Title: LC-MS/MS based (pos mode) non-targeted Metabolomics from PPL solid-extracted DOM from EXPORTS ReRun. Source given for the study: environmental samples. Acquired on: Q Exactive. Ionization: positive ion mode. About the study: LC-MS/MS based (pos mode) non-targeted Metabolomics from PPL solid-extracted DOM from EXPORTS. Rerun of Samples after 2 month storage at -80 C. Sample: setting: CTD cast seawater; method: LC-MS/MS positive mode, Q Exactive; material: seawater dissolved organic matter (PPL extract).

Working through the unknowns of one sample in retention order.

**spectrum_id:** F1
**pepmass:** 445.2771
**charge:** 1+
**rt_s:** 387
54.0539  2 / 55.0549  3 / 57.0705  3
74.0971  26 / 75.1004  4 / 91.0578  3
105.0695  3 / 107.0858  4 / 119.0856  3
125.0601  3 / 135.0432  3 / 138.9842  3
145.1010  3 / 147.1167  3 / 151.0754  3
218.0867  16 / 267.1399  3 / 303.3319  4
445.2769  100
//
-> By mass alone: 125.0601 C7H9O2+, 119.0856 C9H11+, 107.0858 C8H11+, 74.0971 C4H12N+, 57.0705 C4H9+.

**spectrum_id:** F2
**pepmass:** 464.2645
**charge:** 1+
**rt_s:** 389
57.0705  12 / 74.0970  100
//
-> By mass alone: 74.0970 C4H12N+, 57.0705 C4H9+. Formula candidates: C25H38NO7+ (score 0.71, explains 75%).

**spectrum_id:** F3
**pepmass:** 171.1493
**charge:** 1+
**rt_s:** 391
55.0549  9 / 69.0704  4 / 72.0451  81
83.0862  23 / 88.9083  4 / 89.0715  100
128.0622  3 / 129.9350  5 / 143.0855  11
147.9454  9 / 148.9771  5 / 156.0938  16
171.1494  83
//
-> [M+H]+ of C9H18N2O; best candidate, uncertain: 3-Cyclohexyl-1,1-dimethylurea, CN(C)C(=O)NC1CCCCC1. Confidence 0.55.
Peak assignments: 55.0549: C4H7+ loss of C5H12N2O | 69.0704: C5H9+ loss of C4H10N2O | 72.0451: C3H6NO+ loss of C6H13N | 83.0862: C6H11+ loss of C3H8N2O | 89.0715: C3H9N2O+ loss of C6H10 | 171.1494: C9H19N2O+ (precursor)
Chance of each structure for C9H18N2O [M+H]+: 3-Cyclohexyl-1,1-dimethylurea, CN(C)C(=O)NC1CCCCC1 (0.55) | none of these (0.45)
